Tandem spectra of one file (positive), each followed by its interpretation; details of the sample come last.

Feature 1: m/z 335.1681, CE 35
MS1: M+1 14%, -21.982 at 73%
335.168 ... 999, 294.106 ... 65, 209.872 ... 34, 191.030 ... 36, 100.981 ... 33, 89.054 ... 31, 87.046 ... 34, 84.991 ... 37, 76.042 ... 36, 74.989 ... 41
Composition C14H24N4NaO4+; not identified further. This ion alone may not settle the call. Elutes at 3.0 min.

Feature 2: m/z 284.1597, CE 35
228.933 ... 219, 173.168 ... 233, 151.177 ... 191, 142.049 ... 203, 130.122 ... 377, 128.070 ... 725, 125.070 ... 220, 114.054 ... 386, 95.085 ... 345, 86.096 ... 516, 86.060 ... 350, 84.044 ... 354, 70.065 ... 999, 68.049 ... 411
Tentative composition C13H22N3O4+. The spectrum may be mixed. Elutes at 3.1 min.
Peak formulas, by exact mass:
68.049 = C4H6N+
70.065 = C4H8N+
84.044 = C4H6NO+
86.060 = C4H8NO+
86.096 = C5H12N+
95.085 = C7H11+
114.054 = C5H8NO2+
125.070 = C6H9N2O+
128.070 = C6H10NO2+
130.122 = C7H16NO+
142.049 = C6H8NO3+

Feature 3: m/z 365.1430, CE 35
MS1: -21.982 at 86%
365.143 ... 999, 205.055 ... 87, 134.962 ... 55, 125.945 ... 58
Tentative composition C14H22N4NaO6+. This ion alone may not settle the call. Elutes at 3.0 min.

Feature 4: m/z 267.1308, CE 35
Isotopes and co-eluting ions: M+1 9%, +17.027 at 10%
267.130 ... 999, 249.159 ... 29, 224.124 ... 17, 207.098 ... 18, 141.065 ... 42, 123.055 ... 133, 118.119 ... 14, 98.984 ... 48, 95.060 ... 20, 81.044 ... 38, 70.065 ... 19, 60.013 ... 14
Tentative composition C11H20N2NaO4+. This scan alone may not settle the call. Elutes at 3.0 min.
Peak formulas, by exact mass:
70.065 = C4H8N+
81.044 = C4H5N2+
95.060 = C5H7N2+
123.055 = C6H7N2O+
141.065 = C6H9N2O2+
207.098 = C10H16NaO3+
224.124 = C10H19NNaO3+
267.130 = C11H20N2NaO4+ (precursor)

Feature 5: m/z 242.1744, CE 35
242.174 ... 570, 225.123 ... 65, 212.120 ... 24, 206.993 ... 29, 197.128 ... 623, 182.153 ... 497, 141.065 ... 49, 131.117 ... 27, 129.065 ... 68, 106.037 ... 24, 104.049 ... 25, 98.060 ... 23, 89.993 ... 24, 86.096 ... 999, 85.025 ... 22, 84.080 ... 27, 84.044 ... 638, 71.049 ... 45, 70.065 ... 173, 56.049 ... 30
Tentative composition C13H24NO3+. This scan alone may not settle the call. The spectrum may be mixed. Elutes at 3.0 min.
Peak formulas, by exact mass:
70.065 = C4H8N+
71.049 = C4H7O+
84.044 = C4H6NO+
86.096 = C5H12N+
182.153 = C11H20NO+
242.174 = C13H24NO3+ (precursor)

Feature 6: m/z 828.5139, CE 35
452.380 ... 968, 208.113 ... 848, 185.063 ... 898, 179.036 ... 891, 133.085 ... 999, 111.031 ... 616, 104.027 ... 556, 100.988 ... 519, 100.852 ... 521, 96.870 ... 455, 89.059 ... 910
Tentative composition C36H78NO19+. This scan alone may not settle the call. Elutes at 2.9 min.

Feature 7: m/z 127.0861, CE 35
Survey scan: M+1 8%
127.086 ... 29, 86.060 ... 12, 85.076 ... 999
C6H11N2O+; most likely C6H10N2O as [M+H]+. No structure assigned. This scan alone may not settle the call. Elutes at 3.0 min.
Peak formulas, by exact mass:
85.076 = C4H9N2+
127.086 = C6H11N2O+ (precursor)

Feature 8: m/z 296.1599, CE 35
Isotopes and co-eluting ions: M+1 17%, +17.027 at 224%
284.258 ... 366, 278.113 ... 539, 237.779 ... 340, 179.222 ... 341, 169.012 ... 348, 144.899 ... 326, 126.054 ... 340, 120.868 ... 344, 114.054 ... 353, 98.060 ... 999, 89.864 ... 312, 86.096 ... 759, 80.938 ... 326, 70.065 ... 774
Tentative composition C14H22N3O4+. Elutes at 3.0 min.
Peak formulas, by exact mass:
70.065 = C4H8N+
86.096 = C5H12N+
98.060 = C5H8NO+
114.054 = C5H8NO2+
126.054 = C6H8NO2+
169.012 = C5H3N3O4+•

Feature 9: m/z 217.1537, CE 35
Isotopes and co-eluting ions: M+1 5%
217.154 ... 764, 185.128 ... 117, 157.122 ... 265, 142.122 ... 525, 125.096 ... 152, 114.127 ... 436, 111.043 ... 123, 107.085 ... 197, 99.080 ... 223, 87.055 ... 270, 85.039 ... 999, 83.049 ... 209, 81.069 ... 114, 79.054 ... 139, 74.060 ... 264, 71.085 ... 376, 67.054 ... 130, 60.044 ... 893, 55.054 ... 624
C10H21N2O3+; most likely C10H20N2O3 as [M+H]+. No structure assigned. Elutes at 3.1 min.
Peak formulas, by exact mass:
55.054 = C4H7+
60.044 = C2H6NO+
67.054 = C5H7+
71.085 = C5H11+
74.060 = C3H8NO+
79.054 = C6H7+
81.069 = C6H9+
83.049 = C5H7O+
85.039 = C3H5N2O+
87.055 = C3H7N2O+
99.080 = C6H11O+
107.085 = C8H11+
111.043 = C6H7O2+
114.127 = C7H16N+
125.096 = C8H13O+
142.122 = C8H16NO+
157.122 = C9H17O2+
185.128 = C9H17N2O2+
217.154 = C10H21N2O3+ (precursor)

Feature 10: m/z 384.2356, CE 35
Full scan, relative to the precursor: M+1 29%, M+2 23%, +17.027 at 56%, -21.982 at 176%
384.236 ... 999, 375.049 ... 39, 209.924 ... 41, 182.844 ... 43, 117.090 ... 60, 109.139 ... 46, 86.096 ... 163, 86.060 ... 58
No formula scored well. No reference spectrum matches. Elutes at 3.0 min.

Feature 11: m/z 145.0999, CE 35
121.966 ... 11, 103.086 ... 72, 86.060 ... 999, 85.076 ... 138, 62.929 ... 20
No formula scored well. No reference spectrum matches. The spectrum may be mixed. Elutes at 3.1 min.

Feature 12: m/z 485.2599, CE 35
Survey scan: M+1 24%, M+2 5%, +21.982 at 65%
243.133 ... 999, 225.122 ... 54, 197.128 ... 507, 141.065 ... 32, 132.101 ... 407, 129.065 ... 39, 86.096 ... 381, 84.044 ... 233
Tentative composition C22H37N4O8+. Likely class: Carboxylic acids and derivatives. Elutes at 3.1 min.
Peak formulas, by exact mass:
84.044 = C4H6NO+
86.096 = C5H12N+
132.101 = C6H14NO2+
197.128 = C10H17N2O2+
225.122 = C11H17N2O3+
243.133 = C11H19N2O4+

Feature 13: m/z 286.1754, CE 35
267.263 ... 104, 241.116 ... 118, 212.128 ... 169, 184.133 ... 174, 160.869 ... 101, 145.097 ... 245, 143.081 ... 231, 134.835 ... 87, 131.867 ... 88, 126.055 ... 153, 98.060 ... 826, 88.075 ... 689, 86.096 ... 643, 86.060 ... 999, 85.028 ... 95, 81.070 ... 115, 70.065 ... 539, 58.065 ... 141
C13H24N3O4+; most likely C13H23N3O4 as [M+H]+. No structure assigned. The spectrum may be mixed. Elutes at 3.0 min.
Peak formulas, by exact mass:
58.065 = C3H8N+
70.065 = C4H8N+
81.070 = C6H9+
85.028 = C4H5O2+
86.060 = C4H8NO+
86.096 = C5H12N+
88.075 = C4H10NO+
98.060 = C5H8NO+
126.055 = C6H8NO2+
143.081 = C6H11N2O2+
145.097 = C6H13N2O2+
184.133 = C10H18NO2+
212.128 = C11H18NO3+
241.116 = C11H17N2O4+

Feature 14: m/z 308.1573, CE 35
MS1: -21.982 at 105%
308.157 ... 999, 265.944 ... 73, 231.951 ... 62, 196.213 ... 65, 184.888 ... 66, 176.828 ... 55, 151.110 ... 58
Composition C13H23N3NaO4+; not identified further. This ion alone may not settle the call. Elutes at 3.0 min.

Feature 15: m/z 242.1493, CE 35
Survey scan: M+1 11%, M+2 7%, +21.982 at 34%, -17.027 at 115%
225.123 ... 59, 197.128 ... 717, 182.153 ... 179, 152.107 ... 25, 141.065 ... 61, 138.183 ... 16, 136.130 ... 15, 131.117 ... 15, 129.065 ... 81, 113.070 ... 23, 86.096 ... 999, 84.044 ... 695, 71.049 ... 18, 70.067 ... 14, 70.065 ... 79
Tentatively CC(C)CC1NC(=O)C(CCC(N)=O)NC1=O or a related isomer (C11H19N3O3, [M+H]+). Likely class: Carboxylic acids and derivatives. Elutes at 3.0 min.
Peak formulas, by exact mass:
70.065 = C4H8N+
84.044 = C4H6NO+
86.096 = C5H12N+
129.065 = C5H9N2O2+
141.065 = C6H9N2O2+
197.128 = C10H17N2O2+
225.123 = C11H17N2O3+
Candidates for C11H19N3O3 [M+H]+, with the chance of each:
CC(C)CC1NC(=O)C(CCC(N)=O)NC1=O 63%
not listed 37%

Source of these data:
Sample origin: Homo sapiens
Instrument: Obitrap ID-X Tribrid
Study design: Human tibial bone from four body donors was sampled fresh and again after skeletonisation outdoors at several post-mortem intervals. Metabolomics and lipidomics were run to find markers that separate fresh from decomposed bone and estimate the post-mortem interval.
Run details: material: tibial bone; decomposition stage: Fresh; method: HILIC, positive ESI, metabolomics; time: 2-10 days (fresh, pre-placement); clinical group: deceased body donor
Dataset: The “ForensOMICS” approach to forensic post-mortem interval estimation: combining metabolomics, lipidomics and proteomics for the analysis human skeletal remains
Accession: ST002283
